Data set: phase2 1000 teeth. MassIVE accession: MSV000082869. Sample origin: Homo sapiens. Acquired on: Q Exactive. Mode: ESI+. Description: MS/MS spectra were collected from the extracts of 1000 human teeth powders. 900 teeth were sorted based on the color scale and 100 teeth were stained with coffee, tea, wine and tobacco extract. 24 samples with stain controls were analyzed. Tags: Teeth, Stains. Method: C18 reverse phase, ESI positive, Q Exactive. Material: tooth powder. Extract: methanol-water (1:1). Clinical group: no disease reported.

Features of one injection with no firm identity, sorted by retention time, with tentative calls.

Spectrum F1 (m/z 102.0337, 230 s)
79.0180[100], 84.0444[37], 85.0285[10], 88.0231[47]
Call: Best ion formula, uncertain: C7H4N+. This ion alone may not settle the call. Some main peaks are unassigned, so the spectrum may be mixed.

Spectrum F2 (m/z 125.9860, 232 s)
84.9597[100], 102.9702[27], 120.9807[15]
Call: Reads as calcium adduct ion (CaC3H4NO2+). (p = 0.65)

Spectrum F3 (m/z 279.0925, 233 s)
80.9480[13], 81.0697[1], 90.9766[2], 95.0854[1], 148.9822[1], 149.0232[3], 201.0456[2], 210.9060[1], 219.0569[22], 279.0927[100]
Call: Best ion formula, uncertain: C18H16OP+. This scan alone may not settle the call.

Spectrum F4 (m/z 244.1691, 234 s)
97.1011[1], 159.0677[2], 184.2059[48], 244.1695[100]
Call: Best ion formula, uncertain: C16H22NO+. This scan alone may not settle the call.

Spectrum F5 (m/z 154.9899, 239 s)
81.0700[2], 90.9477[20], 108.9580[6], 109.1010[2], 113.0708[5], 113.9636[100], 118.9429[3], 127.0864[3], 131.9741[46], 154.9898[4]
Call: Reads as inorganic or metal-containing ion. (p = 0.80)

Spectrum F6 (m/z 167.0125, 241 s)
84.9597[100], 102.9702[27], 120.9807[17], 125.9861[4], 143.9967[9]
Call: Reads as inorganic or metal-containing ion. (p = 0.80)

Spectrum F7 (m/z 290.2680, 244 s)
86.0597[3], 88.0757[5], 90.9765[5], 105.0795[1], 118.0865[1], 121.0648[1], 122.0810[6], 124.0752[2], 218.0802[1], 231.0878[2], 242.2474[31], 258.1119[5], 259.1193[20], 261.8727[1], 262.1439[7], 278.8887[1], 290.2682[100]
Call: Best ion formula, uncertain: C16H36NO3+. This scan alone may not settle the call. (p = 0.83).
Ranked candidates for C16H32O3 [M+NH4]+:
16-hydroxypalmitic acid, O=C(O)CCCCCCCCCCCCCCCO: 0.15
other: 0.85
Peak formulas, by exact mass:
86.0597 = C4H8NO+
88.0757 = C4H10NO+
118.0865 = C5H12NO2+ (loss of C11H24O)
122.0810 = C4H12NO3+ (loss of C12H24)
242.2474 = C15H32NO+ (loss of CH4O2)
290.2682 = C16H36NO3+ (precursor)

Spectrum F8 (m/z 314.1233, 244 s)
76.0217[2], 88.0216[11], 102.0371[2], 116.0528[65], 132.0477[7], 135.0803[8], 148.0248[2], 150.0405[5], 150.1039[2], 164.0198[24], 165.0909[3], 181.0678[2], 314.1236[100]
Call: Tentative formulas, best first: C15H24NO2S2+ (97% of fragment height). Top candidate: [M+H]+ of C15H23NO2S2. Assuming C15H24NO2S2+: assigned ions: 165.0909 C10H13O2+, 164.0198 C5H10NOS2+, 150.0405 C5H12NS2+, 135.0803 C9H11O+, 132.0477 C5H10NOS+, 116.0528 C5H10NS+, 88.0216 C3H6NS+. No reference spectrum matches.

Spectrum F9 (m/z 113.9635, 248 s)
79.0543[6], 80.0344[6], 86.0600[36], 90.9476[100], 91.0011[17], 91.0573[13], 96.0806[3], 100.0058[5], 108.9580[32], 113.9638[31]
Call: Formula: undetermined. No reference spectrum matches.

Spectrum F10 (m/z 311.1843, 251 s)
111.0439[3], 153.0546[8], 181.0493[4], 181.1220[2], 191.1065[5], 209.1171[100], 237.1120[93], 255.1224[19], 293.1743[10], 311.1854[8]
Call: Ion C17H27O5+, likely [M+H]+ of C17H26O5; structure open. (p = 0.83).
Peak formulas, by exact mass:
153.0546 = C8H9O3+ (loss of C9H18O2)
181.0493 = C9H9O4+ (loss of C8H18O)
191.1065 = C12H15O2+ (loss of C5H12O3)
209.1171 = C12H17O3+ (loss of C5H10O2)
237.1120 = C13H17O4+ (loss of C4H10O)
255.1224 = C13H19O5+ (loss of C4H8)
293.1743 = C17H25O4+ (loss of H2O)
311.1854 = C17H27O5+ (precursor)

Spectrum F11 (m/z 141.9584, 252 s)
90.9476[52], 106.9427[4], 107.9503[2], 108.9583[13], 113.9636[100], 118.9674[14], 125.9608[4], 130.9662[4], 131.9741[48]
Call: Reads as inorganic or metal-containing ion. (p = 0.80)

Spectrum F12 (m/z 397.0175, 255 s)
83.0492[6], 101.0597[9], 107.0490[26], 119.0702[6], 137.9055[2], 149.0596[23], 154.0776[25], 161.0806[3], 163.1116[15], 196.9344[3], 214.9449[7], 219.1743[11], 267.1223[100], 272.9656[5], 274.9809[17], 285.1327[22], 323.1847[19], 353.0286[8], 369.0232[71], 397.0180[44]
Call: Mass differences fit CO to 369.0232. Low-mass fragments fit 163.1116 C11H15O+, 119.0702 C5H11O3+, 107.0490 C7H7O+, 101.0597 C5H9O2+, 83.0492 C5H7O+. Formula: undetermined. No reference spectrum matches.

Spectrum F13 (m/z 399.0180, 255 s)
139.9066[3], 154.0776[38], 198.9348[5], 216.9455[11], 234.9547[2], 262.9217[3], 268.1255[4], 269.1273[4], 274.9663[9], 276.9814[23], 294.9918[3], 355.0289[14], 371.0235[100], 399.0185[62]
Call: Mass differences fit CO to 371.0235, CO2 to 355.0289. Tentative formulas, best first: C15H16BrN2O6+ (82% of fragment height). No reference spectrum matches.

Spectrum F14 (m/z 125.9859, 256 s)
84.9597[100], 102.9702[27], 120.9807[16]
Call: Reads as calcium adduct ion (CaC3H4NO2+). (p = 0.65)

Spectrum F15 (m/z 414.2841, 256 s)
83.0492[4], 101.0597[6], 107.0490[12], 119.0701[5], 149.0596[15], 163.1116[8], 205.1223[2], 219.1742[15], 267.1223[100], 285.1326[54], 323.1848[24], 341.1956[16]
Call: Ion formula C22H40NO6+; adduct and structure open. Some main peaks are unassigned, so the spectrum may be mixed.

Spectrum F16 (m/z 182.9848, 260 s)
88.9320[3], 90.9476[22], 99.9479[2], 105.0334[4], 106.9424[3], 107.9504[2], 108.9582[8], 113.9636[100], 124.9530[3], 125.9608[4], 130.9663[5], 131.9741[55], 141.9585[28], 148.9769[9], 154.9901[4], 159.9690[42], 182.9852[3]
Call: Reads as iron adduct ion (FeC5H7N2O2+). (p = 0.91)
